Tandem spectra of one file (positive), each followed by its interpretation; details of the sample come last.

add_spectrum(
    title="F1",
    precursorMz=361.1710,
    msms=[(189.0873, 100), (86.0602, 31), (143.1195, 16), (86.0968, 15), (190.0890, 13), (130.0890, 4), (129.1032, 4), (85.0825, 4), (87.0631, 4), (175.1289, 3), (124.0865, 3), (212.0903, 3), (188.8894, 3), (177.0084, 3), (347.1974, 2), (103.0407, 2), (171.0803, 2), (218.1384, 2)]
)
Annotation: By mass alone: 86.0968 C5H12N+, 86.0602 C4H8NO+. No formula scored well. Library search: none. It comes off at 1.5 min.

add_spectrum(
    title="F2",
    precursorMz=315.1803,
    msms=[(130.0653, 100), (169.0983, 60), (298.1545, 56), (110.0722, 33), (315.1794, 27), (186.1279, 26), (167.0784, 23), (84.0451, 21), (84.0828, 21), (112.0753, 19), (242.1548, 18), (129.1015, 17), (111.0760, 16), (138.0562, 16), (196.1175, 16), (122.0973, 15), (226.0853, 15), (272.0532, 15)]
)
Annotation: Best ion formula, uncertain: C17H23N4O2+. A better scan would help confirm this. It comes off at 1.7 min.

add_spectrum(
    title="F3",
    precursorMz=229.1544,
    msms=[(86.0963, 100, "C5H12N+ loss of C6H9NO3"), (141.1014, 37, "C7H13N2O+ loss of C4H8O2"), (113.1062, 30), (84.0821, 27), (128.9370, 12), (171.1155, 12), (86.0628, 9), (169.0986, 8), (85.0363, 8), (106.0679, 7), (125.0736, 6), (155.1532, 6), (211.1173, 6), (98.0587, 6), (91.0556, 6), (85.0700, 6), (122.0832, 6), (165.1467, 6)]
)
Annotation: Best ion formula, uncertain: C11H21N2O3+. Estimated probability 0.53. It comes off at 1.6 min.

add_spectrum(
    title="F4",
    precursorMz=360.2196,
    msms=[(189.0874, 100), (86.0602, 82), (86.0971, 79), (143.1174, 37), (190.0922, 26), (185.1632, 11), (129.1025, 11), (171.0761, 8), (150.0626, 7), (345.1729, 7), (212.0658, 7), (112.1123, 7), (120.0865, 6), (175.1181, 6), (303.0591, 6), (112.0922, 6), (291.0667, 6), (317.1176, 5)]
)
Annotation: Best ion formula, uncertain: C21H30NO4+. A better scan would help confirm this. Some main peaks are unassigned, so the spectrum may be mixed. It comes off at 1.5 min.

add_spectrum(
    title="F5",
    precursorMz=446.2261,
    msms=[(276.1162, 100, "C5H18N5O8+ loss of C13H14"), (171.0750, 89, "C5H9N5O2+•"), (86.0609, 64, "C4H8NO+"), (143.1198, 39), (259.0939, 36, "C10H15N2O6+ loss of C8H17N3O2"), (143.0823, 31, "C6H11N2O2+"), (277.1207, 26), (84.0810, 25, "C5H10N+"), (163.0739, 22, "C8H9N3O+•"), (258.1078, 21, "C10H16N3O5+ loss of C8H16N2O3"), (229.1525, 18), (282.0802, 17), (189.1001, 14), (101.0724, 14), (254.1355, 13, "C8H20N3O6+ loss of C10H12N2O2"), (213.0860, 13, "C9H13N2O4+"), (400.0518, 13), (179.1200, 13)]
)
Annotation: Likely formula C18H31N5O8 ([M+H]+, ion C18H32N5O8+). A better scan would help confirm this. Estimated probability 0.87. It comes off at 1.6 min.

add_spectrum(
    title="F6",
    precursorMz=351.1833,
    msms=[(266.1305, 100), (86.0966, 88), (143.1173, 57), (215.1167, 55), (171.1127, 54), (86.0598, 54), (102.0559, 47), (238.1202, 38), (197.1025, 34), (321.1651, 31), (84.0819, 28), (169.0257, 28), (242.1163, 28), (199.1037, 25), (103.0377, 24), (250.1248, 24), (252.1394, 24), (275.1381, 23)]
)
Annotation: Best ion formula, uncertain: C19H28ClN2O2+. A better scan would help confirm this. It comes off at 1.6 min.

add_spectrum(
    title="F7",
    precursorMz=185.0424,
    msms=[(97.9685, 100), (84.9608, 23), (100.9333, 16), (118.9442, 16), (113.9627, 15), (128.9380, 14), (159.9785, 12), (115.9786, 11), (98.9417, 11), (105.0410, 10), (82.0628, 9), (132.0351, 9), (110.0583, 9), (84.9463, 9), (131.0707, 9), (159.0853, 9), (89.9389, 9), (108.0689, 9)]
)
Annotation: No formula scored well. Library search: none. It comes off at 1.5 min.

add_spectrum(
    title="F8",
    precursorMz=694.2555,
    msms=[(280.1192, 100, "C14H18NO5+"), (152.0555, 21, "C4H10NO5+"), (252.1226, 18, "C13H18NO4+"), (495.1366, 18, "C19H27O15+ loss of C10H17NO3"), (281.1187, 15, "C18H17O3+"), (396.6644, 15), (298.1287, 15, "C14H20NO6+"), (330.0135, 15, "C4H12NO16+"), (211.0718, 14), (262.1099, 13), (381.9578, 12), (430.2561, 12, "C22H38O8+•"), (120.0845, 11), (424.0146, 11), (532.6741, 11), (544.2490, 11, "C26H40O12+•"), (178.0852, 10, "C10H12NO2+"), (528.5382, 10)]
)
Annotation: Best ion formula, uncertain: C29H44NO18+. A better scan would help confirm this. Estimated probability 0.78. It comes off at 1.4 min.

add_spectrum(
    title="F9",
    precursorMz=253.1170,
    msms=[(120.0810, 100, "C8H10N+ loss of C4H7NO4"), (103.0534, 14, "C8H7+ loss of C4H10N2O4"), (95.0605, 14, "C5H7N2+ loss of C7H10O4"), (150.0923, 12), (98.0581, 8), (103.9309, 8), (120.1148, 8), (140.0817, 8), (171.1000, 7), (248.0408, 7), (226.9905, 7), (145.0837, 7), (122.0964, 7, "C8H12N+ loss of C4H5NO4"), (181.1463, 7), (124.9912, 7), (178.0985, 7), (235.1131, 7), (244.1703, 7)]
)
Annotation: Best ion formula, uncertain: C12H17N2O4+. Estimated probability 0.53. It comes off at 1.6 min.

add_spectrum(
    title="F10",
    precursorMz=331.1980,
    msms=[(129.1018, 100, "C6H13N2O+"), (84.0811, 37, "C5H10N+"), (86.0968, 34, "C5H12N+"), (175.1034, 32), (90.0550, 23, "C3H8NO2+"), (127.0867, 21, "C6H11N2O+"), (84.0463, 20), (201.0849, 18), (169.0954, 18), (181.1383, 14), (87.0571, 13), (228.1347, 13, "C10H18N3O3+ loss of C4H9NO2"), (244.1649, 12, "C11H22N3O3+ loss of C3H5NO2"), (107.0507, 11), (184.0599, 11, "C8H10NO4+ loss of C6H17N3O"), (253.0927, 11), (243.0196, 11), (133.0603, 11, "C4H9N2O3+ loss of C10H18N2O2")]
)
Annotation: Best ion formula, uncertain: C14H27N4O5+. Estimated probability 0.57. It comes off at 1.5 min.
Chance of each structure for C14H26N4O5 [M+H]+: CC(=O)NC(CCCCN)C(=O)NC(C)C(=O)NC(C)C(=O)O: 19% | something else: 81%

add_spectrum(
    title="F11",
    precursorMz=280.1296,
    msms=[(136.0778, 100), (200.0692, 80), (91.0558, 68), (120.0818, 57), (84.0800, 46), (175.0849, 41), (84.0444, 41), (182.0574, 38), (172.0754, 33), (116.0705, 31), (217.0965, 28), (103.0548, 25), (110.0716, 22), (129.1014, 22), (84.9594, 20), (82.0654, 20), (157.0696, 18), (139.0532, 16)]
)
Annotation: Best ion formula, uncertain: C13H18N3O4+. A better scan would help confirm this. It comes off at 1.7 min.

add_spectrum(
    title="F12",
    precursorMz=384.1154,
    msms=[(252.0751, 100, "C11H12N2O5+•"), (162.0780, 46, "C7H8N5+"), (136.0751, 41, "C8H10NO+"), (215.1371, 17), (188.0597, 16), (255.1471, 16), (253.0758, 15), (129.1037, 15), (187.1163, 13), (234.0528, 13), (96.0435, 13, "C5H6NO+"), (174.0431, 13, "C9H6N2O2+•"), (138.1324, 13), (99.0080, 12, "C4H3O3+"), (156.0801, 12, "C11H10N+"), (178.0679, 12), (191.1210, 12), (323.8243, 12)]
)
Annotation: Tentatively S-N6-succinyladenosine, O=C(O)CC(Nc1ncnc2c1ncn2C1OC(CO)C(O)C1O)C(=O)O (C14H17N5O8, [M+H]+). Estimated probability 0.56. It comes off at 1.7 min.
Chance of each structure for C14H17N5O8 [M+H]+: S-N6-succinyladenosine, O=C(O)CC(Nc1ncnc2c1ncn2C1OC(CO)C(O)C1O)C(=O)O: 56% | something else: 44%

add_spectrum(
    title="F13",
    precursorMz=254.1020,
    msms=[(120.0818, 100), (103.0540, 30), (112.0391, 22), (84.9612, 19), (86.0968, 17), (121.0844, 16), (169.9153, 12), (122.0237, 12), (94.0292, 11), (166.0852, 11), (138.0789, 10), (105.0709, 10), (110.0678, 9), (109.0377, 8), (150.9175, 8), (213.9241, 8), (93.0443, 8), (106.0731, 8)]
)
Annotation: Best ion formula, uncertain: C12H16NO5+. It comes off at 1.7 min.

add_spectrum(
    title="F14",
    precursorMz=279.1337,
    msms=[(136.0760, 100, "C8H10NO+ loss of C6H9NO3"), (86.0986, 34), (91.0543, 28, "C7H7+ loss of C7H12N2O4"), (119.0494, 27, "C8H7O+ loss of C6H12N2O3"), (137.0835, 17, "C8H11NO+•"), (204.9349, 12), (206.0750, 12), (107.0769, 12), (95.0573, 10), (158.0283, 10), (185.1064, 10, "C12H13N2+ loss of C2H6O4"), (205.8965, 10), (84.9636, 9), (210.0100, 9), (184.0086, 9), (220.0977, 9, "C12H14NO3+ loss of C2H5NO"), (191.0762, 9), (87.0316, 9)]
)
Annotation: Likely formula C14H18N2O4 ([M+H]+, ion C14H19N2O4+). Likely class: Carboxylic acids and derivatives. Estimated probability 0.82. It comes off at 1.6 min.

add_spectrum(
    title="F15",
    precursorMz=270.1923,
    msms=[(211.1446, 100, "C11H19N2O2+ loss of CH5N3"), (183.1497, 69, "C10H19N2O+ loss of C2H5N3O"), (98.0598, 31, "C5H8NO+ loss of C7H16N4O"), (270.1952, 27, "C12H24N5O2+ precursor"), (86.0958, 14, "C5H12N+ loss of C7H12N4O2"), (166.1223, 14, "C10H16NO+ loss of C2H8N4O"), (138.1291, 12), (212.1465, 9), (141.1014, 9, "C7H13N2O+ loss of C5H11N3O"), (129.1059, 7), (184.1520, 6), (84.0805, 6, "C5H10N+ loss of C7H14N4O2"), (84.0446, 5, "C4H6NO+ loss of C8H18N4O"), (85.0405, 5, "C3H5N2O+ loss of C9H19N3O"), (128.1045, 4), (99.0657, 4), (81.0338, 4), (127.0851, 4)]
)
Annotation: [M+H]+ of C12H23N5O2; a weak lead is cyclo(L-Leu-Arg), CC(C)CC1NC(=O)C(CCCNC(=N)N)NC1=O or something close to it. Likely class: Carboxylic acids and derivatives. Estimated probability 0.52. It comes off at 1.7 min.
Chance of each structure for C12H23N5O2 [M+H]+: cyclo(L-Leu-Arg), CC(C)CC1NC(=O)C(CCCNC(=N)N)NC1=O: 44% | CCC(C)C1NC(=O)C(CCCNC(=N)N)NC1=O (in silico): 7% | something else: 49%

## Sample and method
MS platform: maXis
Study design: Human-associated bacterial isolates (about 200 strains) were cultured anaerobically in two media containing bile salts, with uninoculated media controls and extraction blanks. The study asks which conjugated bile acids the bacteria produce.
Run type: medium control
Strain: Propionibacterium acnes HL036PA3
Medium: fecal culture medium with bile salts
Extract: methanol
Time: 72 h anaerobic incubation
Method: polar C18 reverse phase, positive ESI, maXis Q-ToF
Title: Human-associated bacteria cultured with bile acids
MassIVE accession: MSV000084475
